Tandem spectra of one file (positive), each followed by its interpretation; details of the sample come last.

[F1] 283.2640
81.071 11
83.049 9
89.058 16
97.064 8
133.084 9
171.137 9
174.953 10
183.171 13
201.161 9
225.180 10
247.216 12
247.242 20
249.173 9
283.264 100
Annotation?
Tentative composition C18H35O2+. RT 1.1 min.

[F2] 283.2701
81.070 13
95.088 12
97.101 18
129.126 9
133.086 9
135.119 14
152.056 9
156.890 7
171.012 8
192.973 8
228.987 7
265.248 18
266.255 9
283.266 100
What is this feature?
Fragments with one fitting formula: 81.070 C6H9+. RT 1.3 min.

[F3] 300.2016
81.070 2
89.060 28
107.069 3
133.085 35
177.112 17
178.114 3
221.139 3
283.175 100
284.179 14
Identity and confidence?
Likely Hexaethylene glycol, OCCOCCOCCOCCOCCOCCO or a close isomer (C12H26O7, [M+NH4]+). Class: Organooxygen compounds. Estimated probability 0.81. RT 2.7 min.
Structure candidates for C12H26O7 [M+NH4]+, most likely first: Hexaethylene glycol, OCCOCCOCCOCCOCCOCCO 0.47; other 0.53
Annotated peaks: 89.060: C4H9O2+; 283.175: C12H27O7+ (loss of NH3)

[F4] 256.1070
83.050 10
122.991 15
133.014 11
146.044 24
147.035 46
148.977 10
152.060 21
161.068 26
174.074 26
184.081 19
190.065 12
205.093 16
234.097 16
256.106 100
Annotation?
No annotation. RT 3.0 min.

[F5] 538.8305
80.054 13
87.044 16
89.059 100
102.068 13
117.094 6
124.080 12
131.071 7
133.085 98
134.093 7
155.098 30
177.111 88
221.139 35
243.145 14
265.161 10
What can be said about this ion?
Fragments with one fitting formula: 131.071 C6H11O3+, 89.059 C4H9O2+, 87.044 C4H7O2+. Possible markers: 89.059 (polyethylene glycol unit). RT 3.8 min.

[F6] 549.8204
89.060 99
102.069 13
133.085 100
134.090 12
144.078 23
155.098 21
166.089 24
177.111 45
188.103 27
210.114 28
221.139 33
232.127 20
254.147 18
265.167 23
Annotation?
Fragments with one fitting formula: 89.060 C4H9O2+. Possible markers: 89.060 (polyethylene glycol unit). RT 3.8 min.

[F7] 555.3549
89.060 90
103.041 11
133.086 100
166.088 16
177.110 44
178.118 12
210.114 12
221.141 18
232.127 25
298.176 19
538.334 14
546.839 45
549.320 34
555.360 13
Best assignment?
Fragments with one fitting formula: 89.060 C4H9O2+. Possible markers: 89.060 (polyethylene glycol unit). RT 3.8 min.

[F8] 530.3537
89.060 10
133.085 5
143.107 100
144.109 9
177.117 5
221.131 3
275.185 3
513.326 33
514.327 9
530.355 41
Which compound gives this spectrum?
Likely CCCCCC(=O)OCCOCCOCCOCCOCCOCCOCCOCCOCCO (C24H48O11, [M+NH4]+). Class: Fatty Acyls. Estimated probability 0.72. RT 4.5 min.
Structure candidates for C24H48O11 [M+NH4]+, most likely first: CCCCCC(=O)OCCOCCOCCOCCOCCOCCOCCOCCOCCO 0.72; other 0.28
Annotated peaks: 89.060: C4H9O2+; 143.107: C8H15O2+; 513.326: C24H49O11+ (loss of NH3); 530.355: precursor

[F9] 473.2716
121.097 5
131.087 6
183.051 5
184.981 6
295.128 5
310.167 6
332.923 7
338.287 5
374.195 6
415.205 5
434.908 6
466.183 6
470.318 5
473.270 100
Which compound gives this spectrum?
Tentative composition C20H37N6O7+. The call may need more than this one scan. RT 4.8 min.

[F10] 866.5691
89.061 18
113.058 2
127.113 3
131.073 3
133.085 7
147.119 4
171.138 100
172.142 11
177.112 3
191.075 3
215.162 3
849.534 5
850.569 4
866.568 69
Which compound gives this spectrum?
[M+NH4]+ of C40H80O18; best candidate, uncertain: CCCCCCCC(=O)OCCOCCOCCOCCOCCOCCOCCOCCOCCOCCOCCOCCOCCOCCOCCOCCO. Class: Fatty Acyls. Estimated probability 0.70. RT 5.3 min.
Structure candidates for C40H80O18 [M+NH4]+, most likely first: CCCCCCCC(=O)OCCOCCOCCOCCOCCOCCOCCOCCOCCOCCOCCOCCOCCOCCOCCOCCO 0.70; other 0.30
Annotated peaks: 171.138: C10H19O2+; 849.534: C40H81O18+ (loss of NH3); 866.568: precursor

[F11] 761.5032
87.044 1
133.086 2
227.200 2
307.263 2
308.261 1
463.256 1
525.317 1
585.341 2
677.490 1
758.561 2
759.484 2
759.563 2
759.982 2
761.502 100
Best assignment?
Tentative composition C40H73O13+. This scan alone may not settle the call. RT 6.8 min.

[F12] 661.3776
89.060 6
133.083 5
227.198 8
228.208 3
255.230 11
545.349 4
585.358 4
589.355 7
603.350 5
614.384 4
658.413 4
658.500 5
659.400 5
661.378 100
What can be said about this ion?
Fragments with one fitting formula: 89.060 C4H9O2+. Possible markers: 89.060 (polyethylene glycol unit). RT 6.8 min.

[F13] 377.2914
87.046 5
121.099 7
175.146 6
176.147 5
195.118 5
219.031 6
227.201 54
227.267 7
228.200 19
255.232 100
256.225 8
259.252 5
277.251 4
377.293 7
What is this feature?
Formula candidates: C20H41O6+ (score 0.12, explains 38%); C21H37N4O2+ (score 0.09, explains 44%). RT 7.0 min.

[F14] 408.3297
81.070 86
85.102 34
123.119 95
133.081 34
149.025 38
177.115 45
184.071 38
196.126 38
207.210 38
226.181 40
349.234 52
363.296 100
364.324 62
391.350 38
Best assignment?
Fragments with one fitting formula: 85.102 C6H13+, 81.070 C6H9+. RT 7.3 min.

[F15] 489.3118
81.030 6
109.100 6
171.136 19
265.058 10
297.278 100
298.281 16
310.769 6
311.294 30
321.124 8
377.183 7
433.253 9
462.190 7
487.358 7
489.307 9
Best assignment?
Tentative composition C29H46O4P+. This scan alone may not settle the call. RT 7.9 min.

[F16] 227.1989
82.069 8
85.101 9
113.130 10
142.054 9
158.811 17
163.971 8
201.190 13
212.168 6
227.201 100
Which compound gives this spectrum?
Tentative composition C14H27O2+. This scan alone may not settle the call. RT 8.2 min.

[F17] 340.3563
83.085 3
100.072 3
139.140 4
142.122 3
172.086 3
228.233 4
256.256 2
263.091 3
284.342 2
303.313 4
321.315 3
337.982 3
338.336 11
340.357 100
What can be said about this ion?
The ion is C22H46NO+. This scan alone may not settle the call. RT 9.0 min.

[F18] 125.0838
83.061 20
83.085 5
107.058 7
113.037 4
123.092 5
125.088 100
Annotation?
Fragments with one fitting formula: 83.085 C6H11+, 83.061 C4H7N2+. RT 9.4 min.

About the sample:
Sample origin: Homo sapiens
Acquired on: maXis
Study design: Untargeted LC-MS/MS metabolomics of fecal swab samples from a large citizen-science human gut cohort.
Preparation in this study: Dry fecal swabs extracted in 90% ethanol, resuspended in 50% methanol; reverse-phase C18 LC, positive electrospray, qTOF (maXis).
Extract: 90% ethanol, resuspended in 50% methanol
Material: feces
Title: AmericanGut3K dataset
Keywords: Fecal
MassIVE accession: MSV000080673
